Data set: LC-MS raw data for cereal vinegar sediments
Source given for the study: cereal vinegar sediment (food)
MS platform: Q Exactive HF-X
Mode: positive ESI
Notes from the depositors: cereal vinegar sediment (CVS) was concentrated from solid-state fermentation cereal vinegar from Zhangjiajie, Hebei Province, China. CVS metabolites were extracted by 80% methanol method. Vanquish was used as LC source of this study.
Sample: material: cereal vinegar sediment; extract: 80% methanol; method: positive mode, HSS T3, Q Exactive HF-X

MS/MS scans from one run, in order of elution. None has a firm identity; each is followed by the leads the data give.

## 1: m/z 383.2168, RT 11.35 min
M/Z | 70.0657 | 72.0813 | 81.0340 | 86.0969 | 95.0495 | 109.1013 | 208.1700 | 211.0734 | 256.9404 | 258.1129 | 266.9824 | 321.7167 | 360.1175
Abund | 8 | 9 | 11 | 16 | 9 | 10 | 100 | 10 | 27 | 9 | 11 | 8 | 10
Tentative formulas, best first: C19H31N2O6+ 0.13. Fragments with one fitting formula: 109.1013 C8H13+, 95.0495 C6H7O+, 86.0969 C5H12N+, 81.0340 C5H5O+, 72.0813 C4H10N+, 70.0657 C4H8N+.

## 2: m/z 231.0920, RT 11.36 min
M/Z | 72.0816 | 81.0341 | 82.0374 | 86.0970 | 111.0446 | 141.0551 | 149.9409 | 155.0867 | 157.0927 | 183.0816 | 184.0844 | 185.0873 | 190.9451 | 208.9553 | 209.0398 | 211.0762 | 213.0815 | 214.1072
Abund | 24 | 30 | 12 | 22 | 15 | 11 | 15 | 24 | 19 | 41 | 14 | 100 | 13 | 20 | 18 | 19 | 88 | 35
Neutral losses: H2O to 213.0815, CH2O2 to 185.0873, C2H2O3 to 157.0927. Fragments with one fitting formula: 155.0867 C12H11+, 111.0446 C6H7O2+, 86.0970 C5H12N+, 81.0341 C5H5O+, 72.0816 C4H10N+.

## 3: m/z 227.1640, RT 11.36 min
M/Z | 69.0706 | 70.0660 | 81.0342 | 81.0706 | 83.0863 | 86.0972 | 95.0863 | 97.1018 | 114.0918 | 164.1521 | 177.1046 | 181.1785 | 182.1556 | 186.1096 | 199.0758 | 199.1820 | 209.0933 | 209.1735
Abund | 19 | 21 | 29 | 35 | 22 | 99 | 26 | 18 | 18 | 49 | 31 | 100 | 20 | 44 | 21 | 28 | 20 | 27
Fragments with one fitting formula: 97.1018 C7H13+, 95.0863 C7H11+, 83.0863 C6H11+, 81.0706 C6H9+, 81.0342 C5H5O+, 69.0706 C5H9+.

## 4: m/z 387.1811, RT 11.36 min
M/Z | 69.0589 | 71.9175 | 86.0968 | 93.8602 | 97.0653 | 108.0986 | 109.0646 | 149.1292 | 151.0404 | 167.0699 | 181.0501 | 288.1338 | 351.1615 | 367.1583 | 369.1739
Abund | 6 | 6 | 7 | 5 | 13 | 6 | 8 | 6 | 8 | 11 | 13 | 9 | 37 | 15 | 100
Tentative formulas, best first: C23H23N4O2+ 0.61. The first would be C23H22N4O2 as [M+H]+. If C23H23N4O2+: fragments: 369.1739 C23H21N4O+, 351.1615 C23H19N4+, 109.0646 C7H9O+, 97.0653 C6H9O+, 86.0968 C5H12N+. Neutral losses: 2 H2O to 351.1615.

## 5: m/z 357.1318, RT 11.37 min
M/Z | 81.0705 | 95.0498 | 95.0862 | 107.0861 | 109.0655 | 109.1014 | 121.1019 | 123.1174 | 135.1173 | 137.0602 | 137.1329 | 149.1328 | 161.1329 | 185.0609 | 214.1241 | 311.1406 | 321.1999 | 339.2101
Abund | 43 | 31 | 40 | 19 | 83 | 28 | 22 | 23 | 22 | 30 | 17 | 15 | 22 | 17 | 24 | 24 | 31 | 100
ion | C6H9+ | C6H7O+ | C7H11+ | C8H11+ | C7H9O+ | C8H13+ | C9H13+ | - | - | C8H9O2+ | - | - | - | C12H9O2+ | C14H16NO+ | - | - | -
Tentative composition C19H18N4NaO2+. Estimated probability 0.42.

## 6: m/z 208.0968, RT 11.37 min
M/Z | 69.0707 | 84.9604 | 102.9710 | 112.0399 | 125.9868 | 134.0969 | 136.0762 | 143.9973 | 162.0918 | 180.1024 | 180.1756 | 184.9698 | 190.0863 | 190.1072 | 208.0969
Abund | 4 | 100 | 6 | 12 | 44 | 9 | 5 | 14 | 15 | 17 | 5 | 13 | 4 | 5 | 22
Tentative composition C11H14NO3+. The call may need more than this one scan. Much of the strong signal is not assigned to this ion.

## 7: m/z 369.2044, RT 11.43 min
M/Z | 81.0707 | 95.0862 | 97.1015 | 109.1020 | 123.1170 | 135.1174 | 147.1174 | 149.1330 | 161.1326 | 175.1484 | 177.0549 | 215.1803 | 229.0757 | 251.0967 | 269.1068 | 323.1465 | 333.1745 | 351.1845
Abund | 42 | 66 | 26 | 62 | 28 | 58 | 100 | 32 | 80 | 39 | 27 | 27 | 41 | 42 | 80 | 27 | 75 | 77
Fragments with one fitting formula: 161.1326 C12H17+, 149.1330 C11H17+, 147.1174 C11H15+, 135.1174 C10H15+, 123.1170 C9H15+, 109.1020 C8H13+, 97.1015 C7H13+, 95.0862 C7H11+, 81.0707 C6H9+.

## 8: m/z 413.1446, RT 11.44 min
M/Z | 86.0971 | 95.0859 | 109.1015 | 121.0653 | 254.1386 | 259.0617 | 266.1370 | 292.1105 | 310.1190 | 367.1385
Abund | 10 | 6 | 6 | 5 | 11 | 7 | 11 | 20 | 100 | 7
Fragments with one fitting formula: 121.0653 C8H9O+, 109.1015 C8H13+, 95.0859 C7H11+, 86.0971 C5H12N+.

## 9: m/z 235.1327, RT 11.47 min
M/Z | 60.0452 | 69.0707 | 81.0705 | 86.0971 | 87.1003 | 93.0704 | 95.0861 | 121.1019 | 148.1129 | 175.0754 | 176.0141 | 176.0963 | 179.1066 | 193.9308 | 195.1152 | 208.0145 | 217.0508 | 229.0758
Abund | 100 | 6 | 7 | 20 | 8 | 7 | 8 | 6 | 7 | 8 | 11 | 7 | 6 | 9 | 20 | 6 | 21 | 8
Fragments with one fitting formula: 121.1019 C9H13+, 95.0861 C7H11+, 93.0704 C7H9+, 86.0971 C5H12N+, 81.0705 C6H9+, 69.0707 C5H9+, 60.0452 C2H6NO+.

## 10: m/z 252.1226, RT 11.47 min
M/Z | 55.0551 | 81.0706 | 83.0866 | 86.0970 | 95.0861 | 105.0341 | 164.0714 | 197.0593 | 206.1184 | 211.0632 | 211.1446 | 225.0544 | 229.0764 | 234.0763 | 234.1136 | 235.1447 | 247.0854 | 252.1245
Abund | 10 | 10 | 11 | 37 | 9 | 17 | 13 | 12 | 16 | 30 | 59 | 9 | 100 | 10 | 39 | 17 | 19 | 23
C13H18NO4+; most likely C13H17NO4 as [M+H]+. No structure assigned. Much of the strong signal is not assigned to this ion.

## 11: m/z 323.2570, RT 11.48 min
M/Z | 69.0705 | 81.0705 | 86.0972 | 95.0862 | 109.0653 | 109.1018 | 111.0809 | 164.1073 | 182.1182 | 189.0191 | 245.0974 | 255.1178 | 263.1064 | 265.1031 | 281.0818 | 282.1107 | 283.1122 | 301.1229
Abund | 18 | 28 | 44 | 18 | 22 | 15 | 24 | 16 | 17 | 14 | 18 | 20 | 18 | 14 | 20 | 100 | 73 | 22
Fragments with one fitting formula: 111.0809 C7H11O+, 109.1018 C8H13+, 109.0653 C7H9O+, 95.0862 C7H11+, 86.0972 C5H12N+, 81.0705 C6H9+, 69.0705 C5H9+.

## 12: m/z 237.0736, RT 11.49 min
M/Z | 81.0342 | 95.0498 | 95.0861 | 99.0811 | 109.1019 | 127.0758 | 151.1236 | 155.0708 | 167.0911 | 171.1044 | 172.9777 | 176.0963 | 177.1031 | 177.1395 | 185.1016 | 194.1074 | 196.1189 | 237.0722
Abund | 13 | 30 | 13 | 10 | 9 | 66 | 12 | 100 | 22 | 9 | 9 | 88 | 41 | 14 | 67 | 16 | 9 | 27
Fragments with one fitting formula: 155.0708 C8H11O3+, 127.0758 C7H11O2+, 109.1019 C8H13+, 99.0811 C6H11O+, 95.0861 C7H11+, 95.0498 C6H7O+, 81.0342 C5H5O+.

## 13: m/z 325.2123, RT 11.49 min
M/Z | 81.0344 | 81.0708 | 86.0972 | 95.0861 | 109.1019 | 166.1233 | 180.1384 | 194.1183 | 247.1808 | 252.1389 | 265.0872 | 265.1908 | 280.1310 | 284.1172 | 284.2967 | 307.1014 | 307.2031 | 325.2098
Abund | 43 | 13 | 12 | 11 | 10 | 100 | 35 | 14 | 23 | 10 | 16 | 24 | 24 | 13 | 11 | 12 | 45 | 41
ion | C5H5O+ | C6H9+ | C5H12N+ | C7H11+ | C8H13+ | C10H16NO+ | C11H18NO+ | C11H16NO2+ | C15H23N2O+ | - | - | - | - | - | - | - | C17H27N2O3+ | C17H29N2O4+ precursor
Tentative composition C17H29N2O4+. Estimated probability 0.82.

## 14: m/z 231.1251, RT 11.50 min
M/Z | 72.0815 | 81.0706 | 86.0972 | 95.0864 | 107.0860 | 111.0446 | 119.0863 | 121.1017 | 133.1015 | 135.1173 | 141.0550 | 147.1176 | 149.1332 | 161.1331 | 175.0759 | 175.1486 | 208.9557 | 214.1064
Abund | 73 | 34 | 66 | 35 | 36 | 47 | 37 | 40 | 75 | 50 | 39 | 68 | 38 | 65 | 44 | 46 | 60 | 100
Fragments with one fitting formula: 161.1331 C12H17+, 149.1332 C11H17+, 141.0550 C7H9O3+, 135.1173 C10H15+, 121.1017 C9H13+, 111.0446 C6H7O2+, 107.0860 C8H11+, 95.0864 C7H11+, 86.0972 C5H12N+, 81.0706 C6H9+, 72.0815 C4H10N+.

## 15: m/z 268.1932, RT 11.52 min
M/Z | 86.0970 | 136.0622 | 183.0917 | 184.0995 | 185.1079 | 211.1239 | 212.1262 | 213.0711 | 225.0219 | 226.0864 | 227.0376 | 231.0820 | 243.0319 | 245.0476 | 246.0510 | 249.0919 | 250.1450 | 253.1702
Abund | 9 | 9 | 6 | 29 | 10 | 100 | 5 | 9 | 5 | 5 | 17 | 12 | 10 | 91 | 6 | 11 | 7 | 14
Fragments with one fitting formula: 86.0970 C5H12N+.

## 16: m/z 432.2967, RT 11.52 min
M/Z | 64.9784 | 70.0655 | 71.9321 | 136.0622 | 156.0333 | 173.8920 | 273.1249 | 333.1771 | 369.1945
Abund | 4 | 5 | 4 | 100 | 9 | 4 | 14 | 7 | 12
Tentative formulas, best first: C23H38N5O3+ 0.11. Fragments with one fitting formula: 136.0622 C5H6N5+.

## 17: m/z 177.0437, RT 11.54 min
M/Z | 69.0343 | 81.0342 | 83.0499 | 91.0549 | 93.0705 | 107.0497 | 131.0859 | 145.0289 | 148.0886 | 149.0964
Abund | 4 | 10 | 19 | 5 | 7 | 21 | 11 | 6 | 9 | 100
Fragments with one fitting formula: 107.0497 C7H7O+, 83.0499 C5H7O+, 81.0342 C5H5O+.

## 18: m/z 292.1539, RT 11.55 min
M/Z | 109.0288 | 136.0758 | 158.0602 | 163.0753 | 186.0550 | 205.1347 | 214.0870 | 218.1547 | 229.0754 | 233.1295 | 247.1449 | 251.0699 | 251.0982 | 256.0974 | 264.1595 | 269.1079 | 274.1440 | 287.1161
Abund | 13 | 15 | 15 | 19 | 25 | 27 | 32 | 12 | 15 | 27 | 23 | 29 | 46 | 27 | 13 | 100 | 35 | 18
Tentative composition C16H22NO4+. This ion alone may not settle the call. Much of the strong signal is not assigned to this ion.

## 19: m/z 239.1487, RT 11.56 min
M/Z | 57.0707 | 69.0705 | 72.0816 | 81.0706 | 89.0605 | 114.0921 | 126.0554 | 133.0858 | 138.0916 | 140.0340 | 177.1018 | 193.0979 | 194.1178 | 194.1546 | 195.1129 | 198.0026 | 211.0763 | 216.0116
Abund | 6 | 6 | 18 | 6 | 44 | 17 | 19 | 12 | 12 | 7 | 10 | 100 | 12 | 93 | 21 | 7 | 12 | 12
Fragments with one fitting formula: 138.0916 C8H12NO+, 114.0921 C6H12NO+, 89.0605 C4H9O2+, 81.0706 C6H9+, 72.0816 C4H10N+, 69.0705 C5H9+, 57.0707 C4H9+.

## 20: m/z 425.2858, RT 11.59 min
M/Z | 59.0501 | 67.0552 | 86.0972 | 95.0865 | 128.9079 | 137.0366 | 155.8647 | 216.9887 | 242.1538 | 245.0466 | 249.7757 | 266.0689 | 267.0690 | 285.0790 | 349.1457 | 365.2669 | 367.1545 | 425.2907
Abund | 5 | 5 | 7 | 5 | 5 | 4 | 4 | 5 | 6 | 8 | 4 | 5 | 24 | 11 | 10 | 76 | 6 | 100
Neutral losses: C2H4O2 to 365.2669. Fragments with one fitting formula: 95.0865 C7H11+, 86.0972 C5H12N+.

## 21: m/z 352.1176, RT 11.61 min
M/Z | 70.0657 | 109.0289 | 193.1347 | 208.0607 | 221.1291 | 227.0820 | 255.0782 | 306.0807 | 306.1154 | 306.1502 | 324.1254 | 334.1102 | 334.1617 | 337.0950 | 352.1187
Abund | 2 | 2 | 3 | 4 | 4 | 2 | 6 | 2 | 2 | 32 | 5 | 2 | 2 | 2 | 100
Neutral losses: CO to 324.1254. Fragments with one fitting formula: 109.0289 C6H5O2+, 70.0657 C4H8N+.

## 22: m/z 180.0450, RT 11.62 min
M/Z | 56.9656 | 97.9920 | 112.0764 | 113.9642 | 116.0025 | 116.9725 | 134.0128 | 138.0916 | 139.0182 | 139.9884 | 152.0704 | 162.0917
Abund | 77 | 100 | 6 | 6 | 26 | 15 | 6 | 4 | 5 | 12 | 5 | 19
Probably not a sample metabolite as such: calcium adduct ion, CaC6H10N3O+. Estimated probability 0.94.

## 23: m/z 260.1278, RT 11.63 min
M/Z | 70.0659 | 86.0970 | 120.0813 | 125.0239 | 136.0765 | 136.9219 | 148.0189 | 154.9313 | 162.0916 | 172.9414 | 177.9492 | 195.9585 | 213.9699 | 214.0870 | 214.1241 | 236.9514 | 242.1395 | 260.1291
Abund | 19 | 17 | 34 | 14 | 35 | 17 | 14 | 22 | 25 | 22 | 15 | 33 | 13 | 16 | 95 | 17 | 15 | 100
ion | C4H8N+ | C5H12N+ | C8H10N+ | C6H5O3+ | C8H10NO+ | - | - | - | C10H12NO+ | - | - | - | - | C13H12NO2+ | C14H16NO+ | - | - | C15H18NO3+ precursor
Tentative composition C15H18NO3+. This ion alone may not settle the call. Estimated probability 0.56.

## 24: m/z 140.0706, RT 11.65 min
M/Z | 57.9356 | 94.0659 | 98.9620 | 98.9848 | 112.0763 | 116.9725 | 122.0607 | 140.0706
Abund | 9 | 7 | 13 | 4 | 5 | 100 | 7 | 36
Ion formula C7H10NO2+; adduct and structure open. Much of the strong signal is not assigned to this ion.

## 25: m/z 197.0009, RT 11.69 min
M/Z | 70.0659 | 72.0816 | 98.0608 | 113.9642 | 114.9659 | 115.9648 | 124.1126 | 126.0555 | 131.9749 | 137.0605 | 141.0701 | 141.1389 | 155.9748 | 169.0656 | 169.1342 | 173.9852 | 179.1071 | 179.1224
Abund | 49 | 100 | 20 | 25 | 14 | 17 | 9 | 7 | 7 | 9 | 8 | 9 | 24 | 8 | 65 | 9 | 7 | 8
No confident match or formula.
